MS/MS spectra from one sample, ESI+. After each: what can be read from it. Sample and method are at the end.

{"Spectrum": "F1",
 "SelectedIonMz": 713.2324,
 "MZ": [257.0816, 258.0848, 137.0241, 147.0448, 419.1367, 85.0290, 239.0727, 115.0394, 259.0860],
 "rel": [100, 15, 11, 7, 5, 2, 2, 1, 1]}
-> [M+H]+ of C32H40O18; a weak lead is Glucoquiritin apioside, O=C1CC(c2ccc(OC3OC(CO)C(O)C(O)C3OC3OCC(O)(CO)C3O)cc2)Oc2cc(OC3OC(CO)C(O)C(O)C3O)ccc21 or something close to it. Likely class: Flavonoids. Estimated probability 0.59. RT 113 s.
Annotated peaks: 137.0241 C7H5O3+ | 147.0448 C9H7O2+ | 257.0816 C15H13O4+
Possible structures for C32H40O18 [M+H]+ (probability): Glucoquiritin apioside, O=C1CC(c2ccc(OC3OC(CO)C(O)C(O)C3OC3OCC(O)(CO)C3O)cc2)Oc2cc(OC3OC(CO)C(O)C(O)C3O)ccc21, p=34% | O=C(C=Cc1ccc(OC2OC(CO)C(O)C(O)C2OC2OCC(O)(CO)C2O)cc1)c1ccc(OC2OC(CO)C(O)C(O)C2O)cc1O, p=6% | not listed, p=60%

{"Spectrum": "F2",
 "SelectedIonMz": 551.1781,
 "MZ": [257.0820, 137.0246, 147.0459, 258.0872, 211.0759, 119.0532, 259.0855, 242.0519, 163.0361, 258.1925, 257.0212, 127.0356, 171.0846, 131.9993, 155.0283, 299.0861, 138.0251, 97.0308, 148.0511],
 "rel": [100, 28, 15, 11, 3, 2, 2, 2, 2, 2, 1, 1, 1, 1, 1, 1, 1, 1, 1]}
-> Likely Isoliquiritin apioside, O=C(C=Cc1ccc(OC2OC(CO)C(O)C(O)C2OC2OCC(O)(CO)C2O)cc1)c1ccc(O)cc1O or a close isomer (C26H30O13, [M+H]+). Likely class: Flavonoids. Estimated probability 0.72. RT 113 s.
Annotated peaks: 137.0246 C7H5O3+ | 147.0459 C9H7O2+ | 257.0820 C15H13O4+
Possible structures for C26H30O13 [M+H]+ (probability): Neoliquiritin 2''-apioside, O=C1CC(c2ccc(O)cc2)Oc2cc(OC3OC(CO)C(O)C(O)C3OC3OCC(O)(CO)C3O)ccc21, p=26% | Liquiritin apioside, O=C1CC(c2ccc(OC3OC(CO)C(O)C(O)C3OC3OCC(O)(CO)C3O)cc2)Oc2cc(O)ccc21, p=16% | Isoliquiritin apioside, O=C(C=Cc1ccc(OC2OC(CO)C(O)C(O)C2OC2OCC(O)(CO)C2O)cc1)c1ccc(O)cc1O, p=9% | Liguiritigenin-7-O-apiosyl-4'-O-glucoside, O=C1CC(c2ccc(OC3OC(CO)C(O)C(O)C3O)cc2)Oc2cc(OC3OCC(O)(CO)C3O)ccc21, p=5% | not listed, p=44%

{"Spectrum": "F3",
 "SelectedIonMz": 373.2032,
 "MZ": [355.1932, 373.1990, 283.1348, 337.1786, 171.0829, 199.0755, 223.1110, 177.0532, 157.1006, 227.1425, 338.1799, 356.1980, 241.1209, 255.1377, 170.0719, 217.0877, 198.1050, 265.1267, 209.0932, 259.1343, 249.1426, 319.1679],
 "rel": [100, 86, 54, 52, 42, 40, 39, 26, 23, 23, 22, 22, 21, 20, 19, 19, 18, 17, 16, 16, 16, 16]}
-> Tentative composition C22H29O5+. Estimated probability 0.58. RT 169 s.
Annotated peaks: 157.1006 C12H13+ | 177.0532 C10H9O3+ | 199.0755 C13H11O2+ | 217.0877 C13H13O3+ | 223.1110 C16H15O+ | 227.1425 C16H19O+ | 241.1209 C16H17O2+ | 255.1377 C17H19O2+ | 259.1343 C16H19O3+ | 283.1348 C18H19O3+ (loss of C4H10O2) | 319.1679 C22H23O2+ (loss of 3 H2O) | 337.1786 C22H25O3+ (loss of 2 H2O) | 355.1932 C22H27O4+ (loss of H2O) | 373.1990 precursor

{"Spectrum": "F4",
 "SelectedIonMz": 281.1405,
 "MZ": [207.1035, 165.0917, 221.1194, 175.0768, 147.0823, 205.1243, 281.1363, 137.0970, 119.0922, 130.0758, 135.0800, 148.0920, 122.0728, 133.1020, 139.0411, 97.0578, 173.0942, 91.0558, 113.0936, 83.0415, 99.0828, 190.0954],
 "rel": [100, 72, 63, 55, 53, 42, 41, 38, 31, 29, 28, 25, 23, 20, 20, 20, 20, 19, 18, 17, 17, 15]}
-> Tentative composition C15H21O5+. Estimated probability 0.80. RT 189 s.
Annotated peaks: 91.0558 C7H7+ | 133.1020 C10H13+ | 135.0800 C9H11O+ | 137.0970 C9H13O+ | 147.0823 C10H11O+ | 165.0917 C10H13O2+ | 173.0942 C12H13O+ | 175.0768 C11H11O2+ | 205.1243 C13H17O2+ (loss of C2H4O3) | 207.1035 C12H15O3+ (loss of C3H6O2) | 221.1194 C13H17O3+ (loss of C2H4O2) | 281.1363 precursor

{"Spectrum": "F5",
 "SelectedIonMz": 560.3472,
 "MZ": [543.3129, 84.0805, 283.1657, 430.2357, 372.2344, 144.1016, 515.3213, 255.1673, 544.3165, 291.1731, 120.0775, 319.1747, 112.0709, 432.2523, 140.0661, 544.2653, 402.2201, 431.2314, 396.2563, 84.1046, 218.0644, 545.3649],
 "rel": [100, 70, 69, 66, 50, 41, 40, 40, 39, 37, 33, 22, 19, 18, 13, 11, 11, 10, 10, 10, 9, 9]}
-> Tentative composition C29H46N5O6+. Estimated probability 0.80. RT 189 s.
Annotated peaks: 84.0805 C5H10N+ | 120.0775 C3H10N3O2+ | 144.1016 C7H14NO2+ | 283.1657 C14H23N2O4+ | 319.1747 C16H23N4O3+ | 515.3213 C28H43N4O5+ (loss of CH3NO) | 543.3129 C29H43N4O6+ (loss of NH3)
Possible structures for C29H42N4O6 [M+NH4]+ (probability): CCC(C)C1NC(=O)C(Cc2ccccc2)NC(=O)C(CCCCCC(=O)O)NC(=O)C2CCCCN2C1=O, p=21% | not listed, p=79%

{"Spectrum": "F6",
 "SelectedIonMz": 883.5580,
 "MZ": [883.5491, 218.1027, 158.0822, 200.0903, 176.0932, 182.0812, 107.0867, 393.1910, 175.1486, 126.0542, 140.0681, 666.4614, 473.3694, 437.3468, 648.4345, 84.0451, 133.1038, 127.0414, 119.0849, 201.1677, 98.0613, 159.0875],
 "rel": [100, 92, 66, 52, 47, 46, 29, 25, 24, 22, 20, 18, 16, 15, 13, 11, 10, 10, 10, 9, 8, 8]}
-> Tentative composition C46H79N2O14+. Estimated probability 0.69. RT 198 s.
Annotated peaks: 84.0451 C4H6NO+ | 98.0613 C5H8NO+ | 107.0867 C8H11+ | 119.0849 C9H11+ | 126.0542 C6H8NO2+ | 158.0822 C7H12NO3+ | 175.1486 C13H19+ | 176.0932 C7H14NO4+ | 182.0812 C9H12NO3+ | 200.0903 C9H14NO4+ | 218.1027 C9H16NO5+ | 437.3468 C23H49O7+ | 473.3694 C29H49N2O3+ | 648.4345 C33H62NO11+ | 666.4614 C37H64NO9+ | 883.5491 precursor

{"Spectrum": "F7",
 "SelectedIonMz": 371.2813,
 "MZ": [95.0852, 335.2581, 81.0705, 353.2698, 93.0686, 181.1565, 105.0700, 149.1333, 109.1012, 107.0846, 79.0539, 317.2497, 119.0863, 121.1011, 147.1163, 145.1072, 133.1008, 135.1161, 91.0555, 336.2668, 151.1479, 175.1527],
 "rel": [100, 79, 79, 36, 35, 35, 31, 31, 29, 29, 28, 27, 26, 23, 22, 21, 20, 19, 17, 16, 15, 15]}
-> Tentative composition C21H39O5+. Estimated probability 0.55. RT 201 s.
Annotated peaks: 79.0539 C6H7+ | 81.0705 C6H9+ | 91.0555 C7H7+ | 93.0686 C7H9+ | 95.0852 C7H11+ | 105.0700 C8H9+ | 107.0846 C8H11+ | 109.1012 C8H13+ | 119.0863 C9H11+ | 121.1011 C9H13+ | 133.1008 C10H13+ | 135.1161 C10H15+ | 147.1163 C11H15+ | 149.1333 C11H17+ | 151.1479 C11H19+ | 317.2497 C21H33O2+ (loss of 3 H2O) | 335.2581 C21H35O3+ (loss of 2 H2O) | 353.2698 C21H37O4+ (loss of H2O)

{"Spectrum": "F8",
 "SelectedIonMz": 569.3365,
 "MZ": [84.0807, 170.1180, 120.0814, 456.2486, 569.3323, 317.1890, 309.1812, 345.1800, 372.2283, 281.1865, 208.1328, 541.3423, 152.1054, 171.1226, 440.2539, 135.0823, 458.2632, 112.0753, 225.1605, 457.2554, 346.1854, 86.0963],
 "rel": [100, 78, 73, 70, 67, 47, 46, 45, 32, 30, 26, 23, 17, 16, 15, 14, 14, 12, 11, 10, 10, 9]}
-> [M+H]+ of C31H44N4O6; a weak lead is CCC(C)C1NC(=O)C(Cc2ccccc2)NC(=O)C(CCCCCC(=O)C2CO2)NC(=O)C2CCCCN2C1=O or something close to it. Estimated probability 0.50. RT 211 s.
Annotated peaks: 84.0807 C5H10N+ | 86.0963 C5H12N+ | 112.0753 C6H10NO+ | 120.0814 C8H10N+ | 135.0823 C9H11O+ | 170.1180 C9H16NO2+ | 208.1328 C12H18NO2+ | 225.1605 C12H21N2O2+ | 281.1865 C15H25N2O3+ | 309.1812 C16H25N2O4+ | 458.2632 C25H36N3O5+ | 541.3423 C30H45N4O5+ (loss of CO) | 569.3323 precursor
Possible structures (probability): CC(C)CC1N=C(O)C(Cc2ccccc2)N=C(O)C(CCCCCC(=O)C2CO2)N=C(O)C2CCCCN2C1=O as [M+H]+, p=30% | CCC(C)C1NC(=O)C(Cc2ccccc2)NC(=O)C(CCCCCC(=O)C2CO2)NC(=O)C2CCCCN2C1=O as [M+H]+, p=13% | CCC(C)C1NC(=O)C(Cc2ccccc2)NC(=O)C(CCCCCC(=O)C(O)CO)NC(=O)C2CCCCN2C1=O as [M+H-H2O]+, p=4% | not listed, p=53%

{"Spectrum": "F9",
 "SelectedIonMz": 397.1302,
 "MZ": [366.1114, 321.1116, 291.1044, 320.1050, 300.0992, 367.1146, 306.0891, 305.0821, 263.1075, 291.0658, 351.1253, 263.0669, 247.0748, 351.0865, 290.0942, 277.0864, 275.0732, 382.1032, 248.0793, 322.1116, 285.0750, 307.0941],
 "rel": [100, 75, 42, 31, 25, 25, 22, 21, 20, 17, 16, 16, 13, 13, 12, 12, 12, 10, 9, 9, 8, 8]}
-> C22H21O7+; most likely C22H20O7 as [M+H]+. No structure assigned. Likely class: Lignan lactones. Estimated probability 0.78. RT 220 s.
Annotated peaks: 247.0748 C17H11O2+ | 263.1075 C18H15O2+ | 275.0732 C18H11O3+ | 277.0864 C18H13O3+ | 285.0750 C16H13O5+ | 291.0658 C18H11O4+ | 291.1044 C19H15O3+ | 305.0821 C19H13O4+ (loss of C3H8O3) | 321.1116 C20H17O4+ (loss of C2H4O3) | 351.0865 C20H15O6+ (loss of C2H6O) | 351.1253 C21H19O5+ (loss of CH2O2)
Possible structures (probability): COc1cc2c(c(OC)c1OC)-c1cc3c(cc1C=C1COC(=O)C1C2)OCO3 as [M+H]+ (in silico), p=13% | COc1cc2c(c(OC)c1OC)-c1cc3c(cc1C(O)C1COC(=O)C1C2)OCO3 as [M+H-H2O]+, p=7% | COc1cc2c(c(OC)c1OC)-c1cc3c(cc1C1C4COC(=O)C4C21)OCO3 as [M+H]+, p=7% | COc1cc2c(c(OC)c1OC)-c1cc3c(cc1C=C1C(=O)OCC1C2)OCO3 as [M+H]+ (in silico), p=4% | not listed, p=69%

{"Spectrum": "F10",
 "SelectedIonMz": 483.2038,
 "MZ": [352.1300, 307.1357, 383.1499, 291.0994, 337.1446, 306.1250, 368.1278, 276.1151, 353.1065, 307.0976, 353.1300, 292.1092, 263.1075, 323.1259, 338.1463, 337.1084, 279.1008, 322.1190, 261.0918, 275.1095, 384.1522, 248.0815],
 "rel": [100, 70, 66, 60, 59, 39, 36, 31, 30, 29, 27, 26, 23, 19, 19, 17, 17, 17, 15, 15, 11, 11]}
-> Tentative composition C27H31O8+. This ion alone may not settle the call. Estimated probability 0.75. RT 222 s.
Annotated peaks: 261.0918 C18H13O2+ | 263.1075 C18H15O2+ | 279.1008 C18H15O3+ | 291.0994 C19H15O3+ | 307.0976 C19H15O4+ | 323.1259 C20H19O4+ | 337.1084 C20H17O5+ | 337.1446 C21H21O4+ | 383.1499 C22H23O6+

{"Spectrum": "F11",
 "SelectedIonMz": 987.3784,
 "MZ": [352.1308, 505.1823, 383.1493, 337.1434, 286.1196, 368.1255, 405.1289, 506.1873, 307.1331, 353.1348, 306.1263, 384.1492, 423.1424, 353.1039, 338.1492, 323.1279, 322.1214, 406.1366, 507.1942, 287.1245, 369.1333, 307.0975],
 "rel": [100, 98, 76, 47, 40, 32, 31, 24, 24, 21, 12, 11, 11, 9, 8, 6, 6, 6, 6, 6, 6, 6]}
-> [2M+Na]+ of C27H30O8; a weak lead is CC=C(C)C(=O)OC1c2cc(OC)c(OC)cc2-c2c(ccc(OC)c2OC)CC2C(=O)OCC21 or something close to it. This ion alone may not settle the call. Estimated probability 0.51. RT 222 s.

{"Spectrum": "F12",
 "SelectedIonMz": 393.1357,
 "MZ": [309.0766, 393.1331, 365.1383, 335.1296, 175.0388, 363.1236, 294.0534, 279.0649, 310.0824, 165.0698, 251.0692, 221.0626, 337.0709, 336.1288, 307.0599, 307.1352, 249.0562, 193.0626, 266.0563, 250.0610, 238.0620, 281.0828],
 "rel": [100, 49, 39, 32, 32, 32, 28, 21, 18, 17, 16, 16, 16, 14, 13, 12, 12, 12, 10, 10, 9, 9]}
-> [M+H-H2O]+ of C23H22O7, probably Usararotenoid C, COc1ccc2c(c1CC=C(C)C)OC1COc3cc4c(cc3C1(O)C2=O)OCO4. Likely class: Isoflavonoids. Estimated probability 0.75. RT 239 s.
Annotated peaks: 165.0698 C13H9+ | 175.0388 C10H7O3+ | 193.0626 C14H9O+ | 249.0562 C16H9O3+ | 251.0692 C16H11O3+ | 279.0649 C17H11O4+ | 281.0828 C17H13O4+ | 307.0599 C18H11O5+ (loss of C5H10O) | 307.1352 C20H19O3+ (loss of C3H2O3) | 309.0766 C18H13O5+ (loss of C5H8O) | 335.1296 C21H19O4+ (loss of C2H2O2) | 337.0709 C19H13O6+ (loss of C4H8) | 363.1236 C22H19O5+ (loss of CH2O) | 365.1383 C22H21O5+ (loss of CO) | 393.1331 precursor
Possible structures for C23H22O7 [M+H-H2O]+ (probability): Usararotenoid C, COc1ccc2c(c1CC=C(C)C)OC1COc3cc4c(cc3C1(O)C2=O)OCO4, p=75% | not listed, p=25%

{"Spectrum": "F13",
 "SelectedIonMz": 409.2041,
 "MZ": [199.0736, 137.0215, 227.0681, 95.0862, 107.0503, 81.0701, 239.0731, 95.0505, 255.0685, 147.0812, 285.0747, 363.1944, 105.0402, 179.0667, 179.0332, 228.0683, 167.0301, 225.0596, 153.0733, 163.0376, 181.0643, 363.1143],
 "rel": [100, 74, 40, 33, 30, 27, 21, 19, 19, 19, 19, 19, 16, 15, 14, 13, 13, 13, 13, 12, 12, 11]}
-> Tentatively 6,8-Diprenylnaringenin, CC(C)=CCc1c(O)c(CC=C(C)C)c2c(c1O)C(=O)CC(c1ccc(O)cc1)O2 (C25H28O5, [M+H]+). A better scan would help confirm this. Estimated probability 0.55. RT 240 s.
Annotated peaks: 81.0701 C6H9+ | 95.0505 C6H7O+ | 95.0862 C7H11+ | 107.0503 C7H7O+ | 137.0215 C7H5O3+ | 147.0812 C10H11O+ | 163.0376 C9H7O3+ | 179.0332 C9H7O4+ | 181.0643 C13H9O+ | 199.0736 C13H11O2+ | 227.0681 C14H11O3+ | 239.0731 C15H11O3+ | 285.0747 C16H13O5+ | 363.1944 C24H27O3+ (loss of CH2O2)
Possible structures for C25H28O5 [M+H]+ (probability): 6,8-Diprenylnaringenin, CC(C)=CCc1c(O)c(CC=C(C)C)c2c(c1O)C(=O)CC(c1ccc(O)cc1)O2, p=55% | CC(C)=CCc1c(O)c(CC=C(C)C)c2c(c1O)C(=O)C(c1ccc(O)cc1)CO2, p=5% | not listed, p=40%

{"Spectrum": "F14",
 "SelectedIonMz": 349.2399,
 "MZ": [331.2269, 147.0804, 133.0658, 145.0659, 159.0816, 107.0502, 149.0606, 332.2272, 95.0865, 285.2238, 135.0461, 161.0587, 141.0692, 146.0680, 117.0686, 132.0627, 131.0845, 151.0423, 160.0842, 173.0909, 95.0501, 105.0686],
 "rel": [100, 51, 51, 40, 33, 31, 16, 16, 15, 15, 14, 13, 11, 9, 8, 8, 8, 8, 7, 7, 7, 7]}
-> C21H33O4+; most likely C21H32O4 as [M+H]+. No structure assigned. Estimated probability 0.75. RT 259 s.
Annotated peaks: 95.0501 C6H7O+ | 95.0865 C7H11+ | 105.0686 C8H9+ | 107.0502 C7H7O+ | 117.0686 C9H9+ | 131.0845 C10H11+ | 133.0658 C9H9O+ | 141.0692 C11H9+ | 145.0659 C10H9O+ | 147.0804 C10H11O+ | 149.0606 C9H9O2+ | 159.0816 C11H11O+ | 161.0587 C10H9O2+ | 285.2238 C20H29O+ (loss of CH2O2 + H2O) | 331.2269 C21H31O3+ (loss of H2O)

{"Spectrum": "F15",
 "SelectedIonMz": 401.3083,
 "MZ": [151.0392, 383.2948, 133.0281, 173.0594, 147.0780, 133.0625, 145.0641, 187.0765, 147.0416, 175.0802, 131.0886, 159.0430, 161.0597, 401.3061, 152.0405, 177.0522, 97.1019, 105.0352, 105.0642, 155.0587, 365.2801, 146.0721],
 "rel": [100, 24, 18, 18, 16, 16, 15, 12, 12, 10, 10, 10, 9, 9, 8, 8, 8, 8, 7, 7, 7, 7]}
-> Tentative composition C26H41O3+. Estimated probability 0.79. RT 285 s.
Annotated peaks: 97.1019 C7H13+ | 105.0352 C7H5O+ | 133.0281 C8H5O2+ | 145.0641 C10H9O+ | 151.0392 C8H7O3+ | 159.0430 C10H7O2+ | 161.0597 C10H9O2+ | 173.0594 C11H9O2+ | 187.0765 C12H11O2+ | 365.2801 C26H37O+ (loss of 2 H2O) | 383.2948 C26H39O2+ (loss of H2O) | 401.3061 precursor

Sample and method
Acquired on: Maxis II HD Bruker q-TOF
Run type: standard
Material: 2,3-dihydroxy-10,13-dimethyl-2,3,4,5,6,7,8,14,15,17-decahydro-1H-cyclopenta[a]phenanthrene-12,16-dione
Study: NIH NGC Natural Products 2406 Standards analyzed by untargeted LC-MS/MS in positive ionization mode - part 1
